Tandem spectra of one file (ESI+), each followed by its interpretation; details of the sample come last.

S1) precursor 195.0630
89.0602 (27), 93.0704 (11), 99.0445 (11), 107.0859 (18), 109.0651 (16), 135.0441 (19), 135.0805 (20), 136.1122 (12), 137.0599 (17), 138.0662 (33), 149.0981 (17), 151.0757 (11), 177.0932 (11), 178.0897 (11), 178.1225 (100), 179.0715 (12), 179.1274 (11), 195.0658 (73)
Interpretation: Best ion formula, uncertain: C10H11O4+. RT 1.2 min.

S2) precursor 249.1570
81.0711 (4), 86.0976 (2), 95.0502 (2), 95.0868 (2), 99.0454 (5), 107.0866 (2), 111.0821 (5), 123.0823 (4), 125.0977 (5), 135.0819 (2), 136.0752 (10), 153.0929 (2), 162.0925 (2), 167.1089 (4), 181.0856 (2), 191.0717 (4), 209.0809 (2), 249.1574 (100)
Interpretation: The ion is C12H22N2NaO2+. A better scan would help confirm this. RT 1.2 min.

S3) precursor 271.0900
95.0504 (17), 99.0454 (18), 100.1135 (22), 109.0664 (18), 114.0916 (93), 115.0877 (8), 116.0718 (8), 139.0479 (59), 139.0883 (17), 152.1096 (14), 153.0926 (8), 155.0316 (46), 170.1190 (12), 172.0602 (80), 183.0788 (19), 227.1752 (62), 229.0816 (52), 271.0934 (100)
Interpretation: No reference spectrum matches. No formula scored well. Losses from the precursor: C5H8O4 to 139.0479. Fragments with one fitting formula: 114.0916 C6H12NO+. RT 1.2 min.

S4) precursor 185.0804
81.0705 (27, C6H9+), 85.0654 (37, C5H9O+), 93.0703 (16, C7H9+ (C2H4O4 lost)), 95.0860 (23, C7H11+ (C2H2O4 lost)), 97.0652 (24, C6H9O+ (C3H4O3 lost)), 107.0859 (81, C8H11+ (CH2O4 lost)), 109.0651 (45, C7H9O+ (C2H4O3 lost)), 111.0807 (20, C7H11O+ (C2H2O3 lost)), 121.0664 (19), 123.0806 (26), 125.0599 (48, C7H9O2+ (C2H4O2 lost)), 125.0963 (100), 126.0915 (33), 128.1072 (39), 151.0755 (18), 153.0547 (22, C8H9O3+ (CH4O lost)), 163.9402 (20), 167.1065 (31)
Interpretation: C9H13O4+; most likely C9H12O4 as [M+H]+. No structure assigned. RT 1.2 min.

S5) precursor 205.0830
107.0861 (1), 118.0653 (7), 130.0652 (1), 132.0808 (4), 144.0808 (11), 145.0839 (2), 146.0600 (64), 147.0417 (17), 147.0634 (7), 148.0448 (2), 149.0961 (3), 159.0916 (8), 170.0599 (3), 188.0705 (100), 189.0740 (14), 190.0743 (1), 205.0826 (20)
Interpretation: Best ion formula, uncertain: C10H14NaO3+. Some main peaks are unassigned, so the spectrum may be mixed. RT 1.3 min.

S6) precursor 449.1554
84.0449 (18, C4H6NO+), 86.0976 (3), 101.0723 (5), 123.0442 (9, C7H7O2+), 130.0499 (77, C5H8NO3+), 131.0549 (2), 139.0407 (6), 147.0457 (5), 147.0763 (100, C5H11N2O3+), 148.0819 (7), 151.0389 (32, C8H7O3+), 152.0445 (2), 165.0566 (3), 181.0521 (5), 193.0511 (3), 249.1616 (14), 303.0861 (49, C16H15O6+), 304.0891 (12)
Interpretation: C21H25N2O9+; most likely C21H24N2O9 as [M+H]+. No structure assigned. RT 1.3 min.
Structure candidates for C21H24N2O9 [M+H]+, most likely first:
0.15 NC(=O)CCC(NCc1c(O)cc(O)c2c1OC(c1ccc(O)c(O)c1)C(O)C2)C(=O)O (in silico)
0.85 something else

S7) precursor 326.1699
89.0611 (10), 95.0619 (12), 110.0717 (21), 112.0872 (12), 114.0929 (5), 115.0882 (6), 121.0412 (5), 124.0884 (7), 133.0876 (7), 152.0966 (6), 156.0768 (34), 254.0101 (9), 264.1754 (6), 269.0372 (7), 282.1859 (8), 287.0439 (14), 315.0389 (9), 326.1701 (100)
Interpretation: Best ion formula, uncertain: C15H24N3O5+. A better scan would help confirm this. RT 1.3 min.

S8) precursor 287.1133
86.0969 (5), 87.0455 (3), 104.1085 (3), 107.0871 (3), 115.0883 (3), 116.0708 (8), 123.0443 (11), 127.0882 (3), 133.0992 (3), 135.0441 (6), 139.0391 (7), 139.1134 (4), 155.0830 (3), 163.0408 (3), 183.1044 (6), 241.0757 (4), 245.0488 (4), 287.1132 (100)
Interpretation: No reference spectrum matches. No formula scored well. Fragments with one fitting formula: 139.0391 C7H7O3+, 123.0443 C7H7O2+, 116.0708 C5H10NO2+, 86.0969 C5H12N+. RT 1.4 min.

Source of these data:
Listed for the study as a whole: Homo sapiens, environmental samples
Mass spectrometer: Orbitrap (Q-Exactive)
Preparation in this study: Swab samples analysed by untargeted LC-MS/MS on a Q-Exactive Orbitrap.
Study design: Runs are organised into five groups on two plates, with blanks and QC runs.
Material: swab
Repository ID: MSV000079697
